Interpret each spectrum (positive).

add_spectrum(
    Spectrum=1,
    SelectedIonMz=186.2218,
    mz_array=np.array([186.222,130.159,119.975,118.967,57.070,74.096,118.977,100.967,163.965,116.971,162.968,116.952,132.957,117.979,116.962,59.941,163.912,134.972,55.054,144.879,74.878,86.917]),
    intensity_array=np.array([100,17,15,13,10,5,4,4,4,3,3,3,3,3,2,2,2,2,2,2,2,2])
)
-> The ion is C12H28N+. tR 5.2 min.

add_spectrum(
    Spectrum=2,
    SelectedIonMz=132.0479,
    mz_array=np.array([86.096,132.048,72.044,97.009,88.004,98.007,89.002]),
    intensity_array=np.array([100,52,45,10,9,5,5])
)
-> The ion is C5H10NOS+. May be an in-source fragment. Some main peaks are unassigned, so the spectrum may be mixed. tR 5.2 min.

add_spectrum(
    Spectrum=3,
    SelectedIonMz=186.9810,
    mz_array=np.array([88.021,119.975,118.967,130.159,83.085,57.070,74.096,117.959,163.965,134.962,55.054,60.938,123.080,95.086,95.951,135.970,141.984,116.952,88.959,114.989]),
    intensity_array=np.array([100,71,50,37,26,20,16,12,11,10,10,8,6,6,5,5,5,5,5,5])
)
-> Reads as inorganic or metal-containing ion. tR 4.9 min.

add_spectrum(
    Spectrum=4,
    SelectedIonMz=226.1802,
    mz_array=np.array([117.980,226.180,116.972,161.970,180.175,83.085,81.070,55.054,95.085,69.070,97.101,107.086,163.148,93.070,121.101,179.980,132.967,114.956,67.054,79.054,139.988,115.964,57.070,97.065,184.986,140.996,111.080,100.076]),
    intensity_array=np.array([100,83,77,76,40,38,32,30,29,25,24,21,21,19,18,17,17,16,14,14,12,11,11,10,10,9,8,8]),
    label=["","C13H24NO2+ (precursor)","","","C12H22N+","C6H11+","C6H9+","C4H7+","C7H11+","C5H9+","C7H13+","C8H11+","C12H19+","C7H9+","C9H13+","","","","C5H7+","C6H7+","","","C4H9+","C6H9O+","","","C7H11O+","C5H10NO+"]
)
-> The ion is C13H24NO2+. A better scan would help confirm this. tR 5.4 min.

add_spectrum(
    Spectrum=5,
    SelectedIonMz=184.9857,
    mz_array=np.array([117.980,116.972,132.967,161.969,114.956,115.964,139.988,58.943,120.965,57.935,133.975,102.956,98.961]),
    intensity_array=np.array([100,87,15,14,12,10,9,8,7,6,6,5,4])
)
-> Reads as inorganic or metal-containing ion. tR 5.5 min.

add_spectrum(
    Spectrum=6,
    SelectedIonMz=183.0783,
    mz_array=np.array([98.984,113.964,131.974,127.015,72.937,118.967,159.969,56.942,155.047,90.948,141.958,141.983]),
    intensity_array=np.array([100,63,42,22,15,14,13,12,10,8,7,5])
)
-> The ion is C6H16O4P+. A better scan would help confirm this. Some main peaks are unassigned, so the spectrum may be mixed. tR 4.8 min.

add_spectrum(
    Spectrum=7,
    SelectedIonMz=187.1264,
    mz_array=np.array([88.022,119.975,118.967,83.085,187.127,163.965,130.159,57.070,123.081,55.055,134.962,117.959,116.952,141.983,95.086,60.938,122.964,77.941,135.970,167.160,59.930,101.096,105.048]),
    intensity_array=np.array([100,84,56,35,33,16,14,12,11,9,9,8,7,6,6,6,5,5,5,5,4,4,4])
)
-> [M+H]+ of C9H18N2S, probably 3-cyclohexyl-1,1-dimethylthiourea, CN(C)C(=S)NC1CCCCC1. tR 5.2 min.

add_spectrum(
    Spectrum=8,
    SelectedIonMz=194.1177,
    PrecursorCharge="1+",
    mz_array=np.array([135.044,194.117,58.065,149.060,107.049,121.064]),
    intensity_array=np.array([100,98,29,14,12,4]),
    label=["C8H7O2+","C11H16NO2+ (precursor)","C3H8N+","C9H9O2+","C7H7O+","C8H9O+"]
)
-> Tentatively (4-carboxyphenyl)methyl-trimethylazanium, C[N+](C)(C)Cc1ccc(C(=O)O)cc1 (C11H16NO2, [M]+). tR 4.9 min.
Candidates for C11H16NO2 [M]+, with the chance of each: (4-carboxyphenyl)methyl-trimethylazanium, C[N+](C)(C)Cc1ccc(C(=O)O)cc1 (0.57); (3-carboxyphenyl)methyl-trimethylazanium, C[N+](C)(C)Cc1cccc(C(=O)O)c1 (0.06); something else (0.37)

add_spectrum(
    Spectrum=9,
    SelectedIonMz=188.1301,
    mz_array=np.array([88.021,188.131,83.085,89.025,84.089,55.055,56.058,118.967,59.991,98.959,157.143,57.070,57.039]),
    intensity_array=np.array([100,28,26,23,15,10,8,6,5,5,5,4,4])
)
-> Tentatively 3-cyclohexyl-1,1-dimethylthiourea, CN(C)C(=S)NC1CCCCC1 (C9H18N2S, [M+H]+). What was isolated is the M+1 isotope of that ion. tR 5.5 min.

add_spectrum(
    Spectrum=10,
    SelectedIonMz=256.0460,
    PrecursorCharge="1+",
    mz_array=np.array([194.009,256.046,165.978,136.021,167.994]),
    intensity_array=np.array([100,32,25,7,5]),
    label=["C9H8NS2+","C11H14NO2S2+ (precursor)","C7H4NS2+","C7H6NS+","C7H6NS2+"]
)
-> [M+H]+ of C11H13NO2S2, probably 2-[2-(1,3-benzothiazol-2-ylsulfanyl)ethoxy]ethanol, OCCOCCSc1nc2ccccc2s1. Likely class: Benzothiazoles. tR 5.5 min.
Candidates for C11H13NO2S2 [M+H]+, with the chance of each: 2-[2-(1,3-benzothiazol-2-ylsulfanyl)ethoxy]ethanol, OCCOCCSc1nc2ccccc2s1 (0.79); something else (0.21)

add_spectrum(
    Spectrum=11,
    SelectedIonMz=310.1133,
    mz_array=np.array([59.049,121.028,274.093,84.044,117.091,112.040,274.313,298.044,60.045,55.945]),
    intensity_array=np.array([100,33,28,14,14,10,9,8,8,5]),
    label=["C3H7O+","C7H5O2+","C11H16NO7+","C4H6NO+","C6H13O2+","C5H6NO2+","","","C2H6NO+",""]
)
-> [M+H]+ of C11H19NO9; a weak lead is N-acetylneuraminate, CC(=O)NC1C(O)CC(O)(C(=O)O)OC1C(O)C(O)CO or something close to it. Likely class: Organooxygen compounds. A better scan would help confirm this. tR 5.0 min.
Candidates for C11H19NO9 [M+H]+, with the chance of each: N-acetylneuraminate, CC(=O)NC1C(O)CC(O)(C(=O)O)OC1C(O)C(O)CO (0.34); Aceneuramic acid, CC(=O)NC(C(O)CC(=O)C(=O)O)C(O)C(O)C(O)CO (0.14); CC(=O)NC(C(O)C(O)CO)C1OC(O)(C(=O)O)CC1O (0.06); CC(=O)NC1C(O)CC2(OC1C(O)C(O)CO)OC2(O)O (0.06); CC(=O)NC1C(O)CC(O)(C(=O)O)OC(C(O)CO)C1O (0.05); something else (0.35)

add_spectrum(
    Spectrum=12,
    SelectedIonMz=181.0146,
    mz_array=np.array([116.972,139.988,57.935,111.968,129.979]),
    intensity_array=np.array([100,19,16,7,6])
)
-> Reads as inorganic or metal-containing ion. tR 5.0 min.

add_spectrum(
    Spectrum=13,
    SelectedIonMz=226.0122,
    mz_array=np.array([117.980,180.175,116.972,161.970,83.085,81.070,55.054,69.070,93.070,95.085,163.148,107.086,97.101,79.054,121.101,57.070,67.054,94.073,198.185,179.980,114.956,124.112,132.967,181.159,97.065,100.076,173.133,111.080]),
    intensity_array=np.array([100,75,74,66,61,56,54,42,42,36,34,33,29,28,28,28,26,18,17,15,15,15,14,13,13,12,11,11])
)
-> Reads as inorganic or metal-containing ion. A better scan would help confirm this. tR 5.4 min.

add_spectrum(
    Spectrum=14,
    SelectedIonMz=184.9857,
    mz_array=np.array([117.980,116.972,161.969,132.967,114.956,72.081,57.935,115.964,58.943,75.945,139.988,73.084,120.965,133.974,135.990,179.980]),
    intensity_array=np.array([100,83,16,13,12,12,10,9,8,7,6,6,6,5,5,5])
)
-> Reads as inorganic or metal-containing ion. tR 5.0 min.

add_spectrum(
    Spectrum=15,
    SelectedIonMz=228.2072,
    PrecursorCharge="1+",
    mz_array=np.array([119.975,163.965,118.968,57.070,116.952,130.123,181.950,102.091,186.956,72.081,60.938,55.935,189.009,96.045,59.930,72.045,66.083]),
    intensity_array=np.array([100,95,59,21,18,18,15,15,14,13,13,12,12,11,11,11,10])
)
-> By mass alone: 130.123 C7H16NO+, 102.091 C5H12NO+, 72.081 C4H10N+, 72.045 C3H6NO+, 57.070 C4H9+. tR 5.0 min.

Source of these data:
Instrument: Q Exactive
Sample metadata: run type: blank
Title: BAAT knockout mouse metabolome
Repository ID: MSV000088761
